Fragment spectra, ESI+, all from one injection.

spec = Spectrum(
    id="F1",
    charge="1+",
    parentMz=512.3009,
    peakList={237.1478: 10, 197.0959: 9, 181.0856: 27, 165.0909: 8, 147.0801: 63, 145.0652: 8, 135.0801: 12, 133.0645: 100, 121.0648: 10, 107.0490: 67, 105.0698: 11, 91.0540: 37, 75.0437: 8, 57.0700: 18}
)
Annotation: Ion formula probably C30H42NO6+. (p = 0.66). Elutes at 30.1 min.
Fragment ions: 237.1478 = C14H21O3+ | 197.0959 = C14H13O+ | 181.0856 = C10H13O3+ | 165.0909 = C10H13O2+ | 147.0801 = C10H11O+ | 145.0652 = C10H9O+ | 135.0801 = C9H11O+ | 133.0645 = C9H9O+ | 121.0648 = C8H9O+ | 107.0490 = C7H7O+ | 105.0698 = C8H9+ | 91.0540 = C7H7+ | 75.0437 = C3H7O2+ | 57.0700 = C4H9+

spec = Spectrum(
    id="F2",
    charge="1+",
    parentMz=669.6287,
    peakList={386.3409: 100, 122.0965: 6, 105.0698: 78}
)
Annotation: Ion formula probably C44H81N2O2+. (p = 0.87). Elutes at 30.1 min.
Fragment ions: 386.3409 = C26H44NO+ | 122.0965 = C8H12N+ | 105.0698 = C8H9+

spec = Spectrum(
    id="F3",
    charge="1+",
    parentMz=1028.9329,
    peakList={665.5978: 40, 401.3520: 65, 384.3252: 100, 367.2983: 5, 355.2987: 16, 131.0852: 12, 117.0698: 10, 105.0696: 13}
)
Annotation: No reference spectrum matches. No formula scored well. Small ions: 131.0852 C10H11+, 117.0698 C9H9+, 105.0696 C8H9+. Elutes at 30.1 min.

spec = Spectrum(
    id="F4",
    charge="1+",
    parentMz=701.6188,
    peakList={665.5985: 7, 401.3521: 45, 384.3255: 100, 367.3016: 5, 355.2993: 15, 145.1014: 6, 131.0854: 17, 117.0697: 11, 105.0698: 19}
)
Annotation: [M+H]+ of C44H80N2O4; a weak lead is CCCCCCC(O)CCCCCCCCCCC(=O)NCc1cccc(CNC(=O)CCCCCCCCCCC(O)CCCCCC)c1 or something close to it. Likely class: Fatty Acyls. (p = 0.54). Elutes at 30.1 min.
Fragment ions: 665.5985 = C44H77N2O2+ loss of 2 H2O | 401.3521 = C26H45N2O+ | 384.3255 = C26H42NO+ | 355.2993 = C25H39O+ | 145.1014 = C11H13+ | 131.0854 = C10H11+ | 117.0697 = C9H9+ | 105.0698 = C8H9+
Possible structures for C44H80N2O4 [M+H]+ (probability): CCCCCCC(O)CCCCCCCCCCC(=O)NCc1cccc(CNC(=O)CCCCCCCCCCC(O)CCCCCC)c1 (0.54) | not listed (0.46)

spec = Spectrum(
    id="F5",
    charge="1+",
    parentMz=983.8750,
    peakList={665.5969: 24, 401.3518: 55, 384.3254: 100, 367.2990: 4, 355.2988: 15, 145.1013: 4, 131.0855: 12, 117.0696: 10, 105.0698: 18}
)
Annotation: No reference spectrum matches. No formula scored well. Small ions: 131.0855 C10H11+, 117.0696 C9H9+, 105.0698 C8H9+. Elutes at 30.1 min.

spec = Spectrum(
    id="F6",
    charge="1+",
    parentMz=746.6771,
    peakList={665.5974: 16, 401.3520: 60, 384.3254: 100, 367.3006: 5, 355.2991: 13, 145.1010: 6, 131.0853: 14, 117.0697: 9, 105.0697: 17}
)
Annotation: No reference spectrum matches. Ranked ion formulas (unconfirmed): C46H88N3O4+ 0.12. Small ions: 145.1010 C11H13+, 131.0853 C10H11+, 117.0697 C9H9+, 105.0697 C8H9+. Elutes at 30.1 min.

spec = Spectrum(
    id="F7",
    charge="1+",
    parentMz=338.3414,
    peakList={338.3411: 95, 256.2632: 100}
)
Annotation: [M+H]+ of C22H43NO; probably N-cyclohexylhexadecanamide, CCCCCCCCCCCCCCCC(=O)NC1CCCCC1 or a near isomer. (p = 0.73). Elutes at 30.2 min.
Fragment ions: 338.3411 = precursor | 256.2632 = C16H34NO+ loss of C6H10
Possible structures for C22H43NO [M+H]+ (probability): N-cyclohexylhexadecanamide, CCCCCCCCCCCCCCCC(=O)NC1CCCCC1 (0.73) | not listed (0.27)

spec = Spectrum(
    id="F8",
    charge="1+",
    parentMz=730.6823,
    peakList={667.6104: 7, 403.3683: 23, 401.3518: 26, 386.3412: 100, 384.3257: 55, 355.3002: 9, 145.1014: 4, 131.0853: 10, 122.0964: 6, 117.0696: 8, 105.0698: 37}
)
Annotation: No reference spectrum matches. Ranked ion formulas (unconfirmed): C44H93NO4P+ 0.19; C46H88N3O3+ 0.10. Small ions: 131.0853 C10H11+, 122.0964 C8H12N+, 117.0696 C9H9+, 105.0698 C8H9+. Elutes at 30.2 min.

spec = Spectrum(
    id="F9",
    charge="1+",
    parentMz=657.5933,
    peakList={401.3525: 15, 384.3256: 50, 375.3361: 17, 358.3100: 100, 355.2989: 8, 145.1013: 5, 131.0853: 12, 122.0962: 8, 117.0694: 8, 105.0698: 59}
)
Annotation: Ion formula probably C42H77N2O3+. (p = 0.65). Elutes at 30.2 min.
Fragment ions: 401.3525 = C26H45N2O+ | 384.3256 = C26H42NO+ | 375.3361 = C24H43N2O+ | 358.3100 = C24H40NO+ | 355.2989 = C25H39O+ | 145.1013 = C11H13+ | 131.0853 = C10H11+ | 122.0962 = C8H12N+ | 117.0694 = C9H9+ | 105.0698 = C8H9+

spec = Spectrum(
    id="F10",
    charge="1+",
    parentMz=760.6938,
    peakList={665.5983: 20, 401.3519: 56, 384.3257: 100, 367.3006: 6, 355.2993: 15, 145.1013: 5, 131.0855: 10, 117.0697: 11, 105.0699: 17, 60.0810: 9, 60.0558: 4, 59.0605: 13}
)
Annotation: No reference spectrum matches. No formula scored well. Small ions: 131.0855 C10H11+, 117.0697 C9H9+, 105.0699 C8H9+, 60.0810 C3H10N+, 59.0605 C2H7N2+. Elutes at 30.2 min.

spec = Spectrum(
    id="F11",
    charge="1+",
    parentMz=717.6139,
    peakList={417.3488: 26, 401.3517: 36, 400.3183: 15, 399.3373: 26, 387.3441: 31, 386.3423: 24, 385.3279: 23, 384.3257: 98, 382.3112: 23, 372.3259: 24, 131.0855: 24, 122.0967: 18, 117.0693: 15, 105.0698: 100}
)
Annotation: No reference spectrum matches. No formula scored well. Small ions: 131.0855 C10H11+, 122.0967 C8H12N+, 117.0693 C9H9+, 105.0698 C8H9+. Elutes at 30.2 min.

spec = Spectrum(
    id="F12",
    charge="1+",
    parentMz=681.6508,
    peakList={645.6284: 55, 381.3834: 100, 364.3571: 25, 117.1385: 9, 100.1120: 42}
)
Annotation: [M+H]+ of C42H84N2O4; a weak lead is CCCCCCC(O)CCCCCCCCCCC(=O)NCCCCCCNC(=O)CCCCCCCCCCC(O)CCCCCC or something close to it. (p = 0.51). Elutes at 30.2 min.
Fragment ions: 645.6284 = C42H81N2O2+ loss of 2 H2O | 381.3834 = C24H49N2O+ | 364.3571 = C24H46NO+ | 117.1385 = C6H17N2+ | 100.1120 = C6H14N+
Possible structures for C42H84N2O4 [M+H]+ (probability): CCCCCCC(O)CCCCCCCCCCC(=O)NCCCCCCNC(=O)CCCCCCCCCCC(O)CCCCCC (0.51) | not listed (0.49)

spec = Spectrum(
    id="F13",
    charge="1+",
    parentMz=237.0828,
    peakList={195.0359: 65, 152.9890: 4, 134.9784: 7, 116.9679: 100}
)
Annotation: Probably not a sample metabolite as such: calcium adduct ion, CaC8H21O3S+. (p = 0.93). Elutes at 30.2 min.

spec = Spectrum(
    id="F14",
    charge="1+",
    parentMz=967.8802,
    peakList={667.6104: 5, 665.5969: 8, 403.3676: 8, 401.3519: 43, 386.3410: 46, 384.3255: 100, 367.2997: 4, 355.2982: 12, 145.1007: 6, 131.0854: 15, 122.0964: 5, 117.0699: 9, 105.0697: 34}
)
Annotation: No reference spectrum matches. No formula scored well. Small ions: 145.1007 C11H13+, 131.0854 C10H11+, 122.0964 C8H12N+, 117.0699 C9H9+, 105.0697 C8H9+. Elutes at 30.2 min.

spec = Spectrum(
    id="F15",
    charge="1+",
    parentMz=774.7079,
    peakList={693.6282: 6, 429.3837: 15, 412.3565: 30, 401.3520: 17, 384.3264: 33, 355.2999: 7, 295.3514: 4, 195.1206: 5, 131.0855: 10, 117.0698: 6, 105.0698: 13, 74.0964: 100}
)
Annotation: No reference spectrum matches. No formula scored well. Small ions: 131.0855 C10H11+, 117.0698 C9H9+, 105.0698 C8H9+, 74.0964 C4H12N+. Elutes at 30.3 min.

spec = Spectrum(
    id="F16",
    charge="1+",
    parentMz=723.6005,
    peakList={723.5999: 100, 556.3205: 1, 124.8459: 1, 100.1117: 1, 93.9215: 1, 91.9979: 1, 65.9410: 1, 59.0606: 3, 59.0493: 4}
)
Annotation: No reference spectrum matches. No formula scored well. Small ions: 100.1117 C6H14N+, 59.0606 C2H7N2+, 59.0493 C3H7O+. Elutes at 30.3 min.

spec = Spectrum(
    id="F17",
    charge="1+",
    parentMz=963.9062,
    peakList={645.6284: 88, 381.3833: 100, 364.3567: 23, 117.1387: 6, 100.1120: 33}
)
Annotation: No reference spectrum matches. No formula scored well. Small ions: 117.1387 C6H17N2+, 100.1120 C6H14N+. Elutes at 30.3 min.

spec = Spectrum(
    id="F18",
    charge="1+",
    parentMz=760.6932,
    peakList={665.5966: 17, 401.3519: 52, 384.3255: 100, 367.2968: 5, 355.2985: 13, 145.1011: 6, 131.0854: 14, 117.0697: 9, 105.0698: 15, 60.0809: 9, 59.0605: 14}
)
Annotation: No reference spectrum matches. No formula scored well. Small ions: 145.1011 C11H13+, 131.0854 C10H11+, 117.0697 C9H9+, 105.0698 C8H9+, 60.0809 C3H10N+, 59.0605 C2H7N2+. Elutes at 30.3 min.

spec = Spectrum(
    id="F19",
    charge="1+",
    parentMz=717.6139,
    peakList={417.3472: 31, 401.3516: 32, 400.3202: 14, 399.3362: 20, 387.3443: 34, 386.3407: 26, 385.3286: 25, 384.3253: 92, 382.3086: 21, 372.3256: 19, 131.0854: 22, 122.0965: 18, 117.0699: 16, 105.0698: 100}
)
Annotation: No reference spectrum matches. No formula scored well. Small ions: 131.0854 C10H11+, 122.0965 C8H12N+, 117.0699 C9H9+, 105.0698 C8H9+. Elutes at 30.3 min.

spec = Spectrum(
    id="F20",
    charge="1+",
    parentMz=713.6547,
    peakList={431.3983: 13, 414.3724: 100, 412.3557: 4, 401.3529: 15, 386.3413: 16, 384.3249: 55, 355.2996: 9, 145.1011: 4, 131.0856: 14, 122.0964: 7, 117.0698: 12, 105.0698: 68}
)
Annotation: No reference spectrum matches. Ranked ion formulas (unconfirmed): C46H85N2O3+ 0.75. Top candidate: [M+H]+ of C46H84N2O3. If C46H85N2O3+: fragment formulas: 431.3983 C28H51N2O+, 414.3724 C28H48NO+, 412.3557 C28H46NO+, 401.3529 C26H45N2O+, 386.3413 C26H44NO+, 384.3249 C26H42NO+, 355.2996 C25H39O+, 145.1011 C11H13+, 131.0856 C10H11+, 122.0964 C8H12N+, 117.0698 C9H9+, 105.0698 C8H9+. Elutes at 30.3 min.

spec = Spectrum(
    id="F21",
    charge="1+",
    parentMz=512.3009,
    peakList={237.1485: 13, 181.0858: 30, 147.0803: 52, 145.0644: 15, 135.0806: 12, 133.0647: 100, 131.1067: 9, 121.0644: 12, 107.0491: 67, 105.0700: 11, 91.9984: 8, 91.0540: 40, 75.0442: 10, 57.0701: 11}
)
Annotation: Ion formula probably C30H42NO6+. (p = 0.66). Elutes at 30.3 min.
Fragment ions: 237.1485 = C14H21O3+ | 181.0858 = C10H13O3+ | 147.0803 = C10H11O+ | 145.0644 = C10H9O+ | 135.0806 = C9H11O+ | 133.0647 = C9H9O+ | 131.1067 = C7H15O2+ | 121.0644 = C8H9O+ | 107.0491 = C7H7O+ | 105.0700 = C8H9+ | 91.0540 = C7H7+ | 75.0442 = C3H7O2+ | 57.0701 = C4H9+

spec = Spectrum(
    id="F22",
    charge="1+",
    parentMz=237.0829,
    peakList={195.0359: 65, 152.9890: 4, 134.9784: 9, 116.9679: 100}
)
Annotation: Probably not a sample metabolite as such: calcium adduct ion, CaC8H21O3S+. (p = 0.93). Elutes at 30.3 min.

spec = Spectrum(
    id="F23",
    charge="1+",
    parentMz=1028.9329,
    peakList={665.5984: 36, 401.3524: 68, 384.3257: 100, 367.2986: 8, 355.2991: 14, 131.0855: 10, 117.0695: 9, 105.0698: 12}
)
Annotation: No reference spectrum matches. No formula scored well. Small ions: 131.0855 C10H11+, 117.0695 C9H9+, 105.0698 C8H9+. Elutes at 30.3 min.

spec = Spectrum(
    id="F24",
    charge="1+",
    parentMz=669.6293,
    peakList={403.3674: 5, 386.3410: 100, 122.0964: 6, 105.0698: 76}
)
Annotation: [M+H]+ of C44H80N2O2; a weak lead is CCCCCCCCCCCCCCCCCC(=O)NCc1cccc(CNC(=O)CCCCCCCCCCCCCCCCC)c1 or something close to it. (p = 0.62). Elutes at 30.3 min.
Fragment ions: 403.3674 = C26H47N2O+ | 386.3410 = C26H44NO+ | 122.0964 = C8H12N+ | 105.0698 = C8H9+
Possible structures for C44H80N2O2 [M+H]+ (probability): CCCCCCCCCCCCCCCCCC(=O)NCc1cccc(CNC(=O)CCCCCCCCCCCCCCCCC)c1 (0.62) | not listed (0.38)

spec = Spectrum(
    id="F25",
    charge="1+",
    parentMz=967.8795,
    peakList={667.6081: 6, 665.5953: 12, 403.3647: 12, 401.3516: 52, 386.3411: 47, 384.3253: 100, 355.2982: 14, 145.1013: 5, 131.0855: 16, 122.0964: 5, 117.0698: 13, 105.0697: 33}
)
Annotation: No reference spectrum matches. No formula scored well. Small ions: 145.1013 C11H13+, 131.0855 C10H11+, 117.0698 C9H9+, 105.0697 C8H9+. Elutes at 30.3 min.

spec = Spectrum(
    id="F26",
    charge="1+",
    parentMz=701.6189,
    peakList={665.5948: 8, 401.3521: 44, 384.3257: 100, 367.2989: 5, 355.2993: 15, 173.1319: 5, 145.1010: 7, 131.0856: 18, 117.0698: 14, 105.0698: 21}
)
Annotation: [M+H]+ of C44H80N2O4; a weak lead is CCCCCCC(O)CCCCCCCCCCC(=O)NCc1cccc(CNC(=O)CCCCCCCCCCC(O)CCCCCC)c1 or something close to it. (p = 0.54). Elutes at 30.4 min.
Fragment ions: 665.5948 = C44H77N2O2+ loss of 2 H2O | 401.3521 = C26H45N2O+ | 384.3257 = C26H42NO+ | 367.2989 = C26H39O+ | 355.2993 = C25H39O+ | 173.1319 = C13H17+ | 145.1010 = C11H13+ | 131.0856 = C10H11+ | 117.0698 = C9H9+ | 105.0698 = C8H9+
Possible structures for C44H80N2O4 [M+H]+ (probability): CCCCCCC(O)CCCCCCCCCCC(=O)NCc1cccc(CNC(=O)CCCCCCCCCCC(O)CCCCCC)c1 (0.54) | not listed (0.46)

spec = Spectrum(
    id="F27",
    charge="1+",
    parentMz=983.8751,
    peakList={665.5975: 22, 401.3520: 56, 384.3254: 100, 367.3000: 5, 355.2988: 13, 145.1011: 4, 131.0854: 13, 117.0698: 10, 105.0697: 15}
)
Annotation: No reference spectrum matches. No formula scored well. Small ions: 131.0854 C10H11+, 117.0698 C9H9+, 105.0697 C8H9+. Elutes at 30.4 min.

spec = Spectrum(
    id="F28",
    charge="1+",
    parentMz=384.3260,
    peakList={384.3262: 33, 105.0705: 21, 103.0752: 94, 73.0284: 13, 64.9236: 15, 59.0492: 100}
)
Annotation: Ion formula probably C26H42NO+. Elutes at 30.4 min.

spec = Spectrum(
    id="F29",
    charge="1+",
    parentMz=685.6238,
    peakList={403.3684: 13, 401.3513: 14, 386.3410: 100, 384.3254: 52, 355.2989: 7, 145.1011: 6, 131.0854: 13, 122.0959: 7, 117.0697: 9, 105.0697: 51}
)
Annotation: Ion formula probably C44H81N2O3+. (p = 0.67). Elutes at 30.4 min.
Fragment ions: 403.3684 = C26H47N2O+ | 401.3513 = C26H45N2O+ | 386.3410 = C26H44NO+ | 384.3254 = C26H42NO+ | 355.2989 = C25H39O+ | 145.1011 = C11H13+ | 131.0854 = C10H11+ | 122.0959 = C8H12N+ | 117.0697 = C9H9+ | 105.0697 = C8H9+
Possible structures for C44H80N2O3 [M+H]+ (probability): CCCCCCCCCCCCCCCCCC(=O)NCc1cccc(CNC(=O)CCCCCCCCCCC(O)CCCCCC)c1 (0.15) | CCCCCCCCCCCCCCCCCC(=O)NCc1ccc(CNC(=O)CCCCCCCCCCC(O)CCCCCC)cc1 (in silico) (0.04) | not listed (0.81)

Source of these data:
Organism: Homo sapiens
MS platform: Thermo Q Exactive Orbitrap
Material: lung cancer cells
Strain: A549
Time: 24 hours
Genotype: wild type
Treatment: 13C3 serine tracer
Method: reversed phase C30, positive mode
Dataset: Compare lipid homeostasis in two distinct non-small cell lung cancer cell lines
